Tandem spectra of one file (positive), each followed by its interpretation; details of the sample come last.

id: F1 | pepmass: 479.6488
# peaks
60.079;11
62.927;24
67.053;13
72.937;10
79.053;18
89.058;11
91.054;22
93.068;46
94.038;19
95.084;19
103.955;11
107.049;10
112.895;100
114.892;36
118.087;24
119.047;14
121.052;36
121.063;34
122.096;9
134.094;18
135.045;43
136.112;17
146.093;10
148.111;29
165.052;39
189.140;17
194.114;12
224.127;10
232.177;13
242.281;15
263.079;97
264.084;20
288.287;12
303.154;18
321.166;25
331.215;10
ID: By mass alone: 136.112 C9H14N+, 122.096 C8H12N+, 118.087 C5H12NO2+, 107.049 C7H7O+. It comes off at 613 s.

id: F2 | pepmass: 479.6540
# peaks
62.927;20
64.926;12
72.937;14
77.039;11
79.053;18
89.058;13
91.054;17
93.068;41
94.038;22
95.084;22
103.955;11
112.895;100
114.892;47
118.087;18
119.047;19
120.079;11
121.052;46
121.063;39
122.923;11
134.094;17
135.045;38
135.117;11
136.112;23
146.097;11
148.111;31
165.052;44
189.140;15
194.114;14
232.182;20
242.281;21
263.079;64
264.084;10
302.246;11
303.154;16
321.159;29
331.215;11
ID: By mass alone: 136.112 C9H14N+, 135.117 C10H15+, 118.087 C5H12NO2+. It comes off at 613 s.

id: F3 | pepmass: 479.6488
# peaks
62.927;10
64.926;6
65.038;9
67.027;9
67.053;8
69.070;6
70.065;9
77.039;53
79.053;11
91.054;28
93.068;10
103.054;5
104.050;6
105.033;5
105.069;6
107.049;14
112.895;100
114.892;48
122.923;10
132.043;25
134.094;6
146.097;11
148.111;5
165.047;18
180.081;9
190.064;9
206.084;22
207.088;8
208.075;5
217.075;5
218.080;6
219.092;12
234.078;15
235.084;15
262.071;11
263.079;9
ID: By mass alone: 107.049 C7H7O+, 103.054 C8H7+, 70.065 C4H8N+, 69.070 C5H9+. It comes off at 615 s.

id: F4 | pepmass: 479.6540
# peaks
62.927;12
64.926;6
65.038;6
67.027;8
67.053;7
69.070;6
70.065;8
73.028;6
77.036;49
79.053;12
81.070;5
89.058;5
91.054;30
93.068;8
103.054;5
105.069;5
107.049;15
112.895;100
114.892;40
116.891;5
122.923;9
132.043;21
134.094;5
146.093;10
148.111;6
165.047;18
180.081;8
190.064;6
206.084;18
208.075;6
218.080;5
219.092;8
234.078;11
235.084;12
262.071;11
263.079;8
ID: By mass alone: 107.049 C7H7O+, 103.054 C8H7+, 81.070 C6H9+, 73.028 C3H5O2+, 70.065 C4H8N+, 69.070 C5H9+. It comes off at 614 s.

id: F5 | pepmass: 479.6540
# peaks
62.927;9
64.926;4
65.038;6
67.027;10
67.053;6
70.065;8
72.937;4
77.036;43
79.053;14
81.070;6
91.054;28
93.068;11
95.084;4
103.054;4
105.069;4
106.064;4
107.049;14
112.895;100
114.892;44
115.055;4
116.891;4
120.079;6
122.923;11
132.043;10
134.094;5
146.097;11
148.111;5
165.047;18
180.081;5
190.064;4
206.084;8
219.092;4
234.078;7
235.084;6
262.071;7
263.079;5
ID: By mass alone: 107.049 C7H7O+, 81.070 C6H9+, 70.065 C4H8N+. It comes off at 614 s.

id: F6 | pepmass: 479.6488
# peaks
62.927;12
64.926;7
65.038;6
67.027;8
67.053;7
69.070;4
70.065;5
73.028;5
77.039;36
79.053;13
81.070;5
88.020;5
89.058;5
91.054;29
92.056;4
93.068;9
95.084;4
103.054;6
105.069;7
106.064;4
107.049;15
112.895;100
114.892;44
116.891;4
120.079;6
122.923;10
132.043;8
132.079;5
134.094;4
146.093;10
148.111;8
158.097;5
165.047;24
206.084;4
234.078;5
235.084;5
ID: By mass alone: 107.049 C7H7O+, 103.054 C8H7+. It comes off at 613 s.

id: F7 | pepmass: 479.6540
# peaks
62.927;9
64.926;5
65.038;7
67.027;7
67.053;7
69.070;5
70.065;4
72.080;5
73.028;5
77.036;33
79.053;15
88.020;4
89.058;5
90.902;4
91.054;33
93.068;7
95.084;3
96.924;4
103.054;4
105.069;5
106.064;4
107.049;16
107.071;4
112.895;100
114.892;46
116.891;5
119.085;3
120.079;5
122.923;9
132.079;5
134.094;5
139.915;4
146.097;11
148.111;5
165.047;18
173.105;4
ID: By mass alone: 107.049 C7H7O+, 73.028 C3H5O2+. It comes off at 612 s.

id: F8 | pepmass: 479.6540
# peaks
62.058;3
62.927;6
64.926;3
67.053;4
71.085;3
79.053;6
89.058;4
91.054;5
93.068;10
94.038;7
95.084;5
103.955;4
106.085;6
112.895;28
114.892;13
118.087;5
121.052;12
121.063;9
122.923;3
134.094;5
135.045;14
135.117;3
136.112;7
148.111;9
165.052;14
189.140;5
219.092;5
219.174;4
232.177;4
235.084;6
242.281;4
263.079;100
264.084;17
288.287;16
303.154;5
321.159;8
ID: By mass alone: 136.112 C9H14N+, 118.087 C5H12NO2+. It comes off at 614 s.

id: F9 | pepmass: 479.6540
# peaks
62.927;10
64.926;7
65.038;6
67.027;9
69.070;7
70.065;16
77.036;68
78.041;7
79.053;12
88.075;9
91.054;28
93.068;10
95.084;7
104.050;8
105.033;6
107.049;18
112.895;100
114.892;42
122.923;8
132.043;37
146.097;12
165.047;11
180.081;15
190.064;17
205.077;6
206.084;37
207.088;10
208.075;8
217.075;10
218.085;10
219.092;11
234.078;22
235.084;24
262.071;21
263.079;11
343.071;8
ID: By mass alone: 107.049 C7H7O+, 70.065 C4H8N+, 69.070 C5H9+. Commonly read as 70.065 (proline immonium), though other structures fit. It comes off at 616 s.

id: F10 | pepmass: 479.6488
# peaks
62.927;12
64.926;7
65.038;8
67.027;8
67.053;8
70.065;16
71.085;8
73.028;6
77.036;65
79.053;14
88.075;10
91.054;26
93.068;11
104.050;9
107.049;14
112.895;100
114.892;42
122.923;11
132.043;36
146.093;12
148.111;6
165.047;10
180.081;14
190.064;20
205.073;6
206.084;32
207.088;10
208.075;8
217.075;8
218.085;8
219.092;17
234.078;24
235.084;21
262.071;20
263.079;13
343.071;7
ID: By mass alone: 107.049 C7H7O+, 73.028 C3H5O2+, 70.065 C4H8N+. Commonly read as 70.065 (proline immonium), though other structures fit. It comes off at 616 s.

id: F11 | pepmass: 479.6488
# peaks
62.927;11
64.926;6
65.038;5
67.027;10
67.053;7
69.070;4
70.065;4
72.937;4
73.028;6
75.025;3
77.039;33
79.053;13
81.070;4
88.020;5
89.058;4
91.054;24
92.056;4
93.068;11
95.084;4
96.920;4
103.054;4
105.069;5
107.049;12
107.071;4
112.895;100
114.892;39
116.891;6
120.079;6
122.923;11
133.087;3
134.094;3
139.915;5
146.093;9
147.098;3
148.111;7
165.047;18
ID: By mass alone: 107.049 C7H7O+, 73.028 C3H5O2+. It comes off at 613 s.

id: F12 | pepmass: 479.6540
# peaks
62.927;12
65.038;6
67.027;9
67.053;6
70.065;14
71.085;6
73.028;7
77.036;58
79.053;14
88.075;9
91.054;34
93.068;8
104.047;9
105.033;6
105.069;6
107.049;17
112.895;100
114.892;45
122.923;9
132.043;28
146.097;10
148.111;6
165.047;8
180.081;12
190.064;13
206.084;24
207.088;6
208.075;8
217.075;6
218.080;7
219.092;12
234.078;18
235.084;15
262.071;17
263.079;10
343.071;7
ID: By mass alone: 107.049 C7H7O+, 73.028 C3H5O2+, 70.065 C4H8N+. It comes off at 617 s.

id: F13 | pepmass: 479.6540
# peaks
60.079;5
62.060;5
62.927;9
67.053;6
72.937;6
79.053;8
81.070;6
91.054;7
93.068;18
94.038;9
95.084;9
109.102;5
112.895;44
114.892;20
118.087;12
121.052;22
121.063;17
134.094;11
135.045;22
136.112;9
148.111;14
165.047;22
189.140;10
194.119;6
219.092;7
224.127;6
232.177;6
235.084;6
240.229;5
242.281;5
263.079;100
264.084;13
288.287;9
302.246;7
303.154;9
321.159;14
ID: By mass alone: 136.112 C9H14N+, 118.087 C5H12NO2+, 81.070 C6H9+, 62.060 C2H8NO+. It comes off at 614 s.

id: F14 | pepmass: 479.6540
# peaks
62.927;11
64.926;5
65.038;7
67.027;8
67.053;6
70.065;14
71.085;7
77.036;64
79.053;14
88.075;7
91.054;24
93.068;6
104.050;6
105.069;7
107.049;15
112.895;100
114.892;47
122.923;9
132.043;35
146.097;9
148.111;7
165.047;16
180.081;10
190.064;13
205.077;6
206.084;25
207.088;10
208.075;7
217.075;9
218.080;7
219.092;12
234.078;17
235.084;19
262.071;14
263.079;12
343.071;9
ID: By mass alone: 107.049 C7H7O+, 70.065 C4H8N+. It comes off at 615 s.

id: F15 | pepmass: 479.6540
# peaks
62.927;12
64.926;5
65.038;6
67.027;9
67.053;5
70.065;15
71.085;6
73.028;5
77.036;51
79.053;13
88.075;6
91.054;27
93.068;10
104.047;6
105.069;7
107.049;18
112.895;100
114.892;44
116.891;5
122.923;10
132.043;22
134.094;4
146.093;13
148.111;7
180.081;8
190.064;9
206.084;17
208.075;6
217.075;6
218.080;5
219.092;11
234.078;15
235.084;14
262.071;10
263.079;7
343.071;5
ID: By mass alone: 107.049 C7H7O+, 73.028 C3H5O2+, 70.065 C4H8N+. Commonly read as 70.065 (proline immonium), though other structures fit. It comes off at 617 s.

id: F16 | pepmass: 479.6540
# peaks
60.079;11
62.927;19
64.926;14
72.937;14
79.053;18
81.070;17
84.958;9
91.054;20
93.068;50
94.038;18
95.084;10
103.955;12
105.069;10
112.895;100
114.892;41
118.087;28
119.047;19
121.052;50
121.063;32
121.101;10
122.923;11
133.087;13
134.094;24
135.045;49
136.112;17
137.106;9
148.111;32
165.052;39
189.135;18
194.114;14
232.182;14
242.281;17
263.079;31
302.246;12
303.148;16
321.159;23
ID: By mass alone: 136.112 C9H14N+, 121.101 C9H13+, 118.087 C5H12NO2+, 81.070 C6H9+. It comes off at 612 s.

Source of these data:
Run type: blank
Method: in-house method, reversed-phase LC-HRMS
